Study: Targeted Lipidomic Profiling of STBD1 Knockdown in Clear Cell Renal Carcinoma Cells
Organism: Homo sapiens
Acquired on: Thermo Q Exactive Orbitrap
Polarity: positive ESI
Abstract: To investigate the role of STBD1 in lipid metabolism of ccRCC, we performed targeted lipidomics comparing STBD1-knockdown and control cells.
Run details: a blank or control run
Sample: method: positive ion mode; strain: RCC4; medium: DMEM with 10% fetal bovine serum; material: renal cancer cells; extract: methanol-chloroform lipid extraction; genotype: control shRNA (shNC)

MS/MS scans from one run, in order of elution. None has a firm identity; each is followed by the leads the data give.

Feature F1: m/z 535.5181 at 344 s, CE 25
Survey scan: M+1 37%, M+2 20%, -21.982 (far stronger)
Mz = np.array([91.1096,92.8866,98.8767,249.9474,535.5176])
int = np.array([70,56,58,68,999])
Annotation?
Reads as inorganic or metal-containing ion. Estimated probability 0.65.

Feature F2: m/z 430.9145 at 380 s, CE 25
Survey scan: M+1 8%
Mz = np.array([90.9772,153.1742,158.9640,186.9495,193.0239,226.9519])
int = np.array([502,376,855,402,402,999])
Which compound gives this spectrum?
Reads as inorganic or metal-containing ion. Estimated probability 0.80.

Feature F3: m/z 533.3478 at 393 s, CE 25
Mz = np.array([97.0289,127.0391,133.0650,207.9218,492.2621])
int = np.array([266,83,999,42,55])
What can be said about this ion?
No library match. Ranked ion formulas (unconfirmed): C31H49O7+ (score 0.70, explains 80%). The first would be C31H48O7 as [M+H]+. Under C31H49O7+: fragment formulas: 133.0650 C9H9O+, 127.0391 C6H7O3+, 97.0289 C5H5O2+.

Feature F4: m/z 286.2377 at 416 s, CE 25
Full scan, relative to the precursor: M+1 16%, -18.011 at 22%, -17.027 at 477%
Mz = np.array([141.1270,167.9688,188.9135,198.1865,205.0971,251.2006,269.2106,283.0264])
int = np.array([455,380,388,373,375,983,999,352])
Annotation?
Best ion formula, uncertain: C16H32NO3+.

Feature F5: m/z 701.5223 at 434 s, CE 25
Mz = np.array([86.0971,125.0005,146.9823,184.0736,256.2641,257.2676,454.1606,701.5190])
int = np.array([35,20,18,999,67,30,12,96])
annotation = ["","","","C5H15NO4P+","C16H34NO+","","","precursor"]
Identity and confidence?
Tentatively the lipid PC O-30:4 (C38H70NO7P, [M+NH4]+). Estimated probability 0.64. The spectrum may be mixed.

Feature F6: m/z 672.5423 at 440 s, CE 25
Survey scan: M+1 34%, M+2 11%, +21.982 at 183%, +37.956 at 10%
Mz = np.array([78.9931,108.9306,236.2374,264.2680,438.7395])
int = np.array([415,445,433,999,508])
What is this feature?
Best ion formula, uncertain: C38H74NO8+.

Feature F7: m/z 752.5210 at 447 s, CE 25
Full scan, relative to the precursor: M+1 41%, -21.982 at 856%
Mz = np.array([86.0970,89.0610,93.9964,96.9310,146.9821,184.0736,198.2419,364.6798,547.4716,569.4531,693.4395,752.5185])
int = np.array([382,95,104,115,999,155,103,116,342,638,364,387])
annotation = ["C5H12N+","","","","C2H5NaO4P+","","","","C33H64NaO4+","","","precursor"]
What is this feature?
C40H76NNaO8P+; most likely C40H76NO8P as [M+Na]+. No structure assigned. Likely class: Glycerophospholipids. Estimated probability 0.79.

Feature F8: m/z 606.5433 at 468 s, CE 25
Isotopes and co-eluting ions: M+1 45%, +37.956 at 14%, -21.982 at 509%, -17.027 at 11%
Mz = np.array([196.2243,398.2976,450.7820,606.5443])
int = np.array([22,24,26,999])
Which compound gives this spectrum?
Ion formula C36H73NNaO4+; adduct and structure open. This ion alone may not settle the call.
